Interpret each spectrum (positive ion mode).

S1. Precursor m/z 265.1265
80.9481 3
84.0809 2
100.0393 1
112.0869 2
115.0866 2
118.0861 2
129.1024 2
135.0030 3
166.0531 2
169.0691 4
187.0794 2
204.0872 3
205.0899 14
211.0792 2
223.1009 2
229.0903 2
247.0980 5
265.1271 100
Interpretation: Tentative composition C10H18N4NaO3+. This ion alone may not settle the call. Eluted at 0.4 min.

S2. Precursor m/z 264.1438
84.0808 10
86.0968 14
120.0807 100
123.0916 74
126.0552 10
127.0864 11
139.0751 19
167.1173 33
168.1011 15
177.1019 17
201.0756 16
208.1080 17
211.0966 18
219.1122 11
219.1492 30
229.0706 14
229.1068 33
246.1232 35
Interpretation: Tentative composition C11H22NO6+. This scan alone may not settle the call. Eluted at 0.7 min.
Assigned peaks: m/z 139.0751 C8H11O2+; m/z 168.1011 C9H14NO2+ (C2H8O4 lost); m/z 201.0756 C9H13O5+ (C2H9NO lost); m/z 211.0966 C11H15O4+ (2 H2O + NH3 lost); m/z 229.1068 C11H17O5+ (H2O + NH3 lost)

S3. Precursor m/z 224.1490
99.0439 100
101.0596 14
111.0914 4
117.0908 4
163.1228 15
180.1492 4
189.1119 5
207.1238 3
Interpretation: Tentative composition C9H22NO5+. Eluted at 1.8 min.
Assigned peaks: m/z 99.0439 C5H7O2+; m/z 101.0596 C5H9O2+; m/z 189.1119 C9H17O4+ (H2O + NH3 lost)

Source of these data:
Organism: Homo sapiens
MS platform: Q Exactive
Preparation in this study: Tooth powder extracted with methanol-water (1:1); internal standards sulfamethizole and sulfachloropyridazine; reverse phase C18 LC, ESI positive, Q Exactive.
Sample: material: tooth powder; extract: methanol-water (1:1); method: C18 reverse phase, ESI positive, Q Exactive; clinical group: no disease reported
Title: phase2 1000 teeth
Keywords: Teeth, Stains
Repository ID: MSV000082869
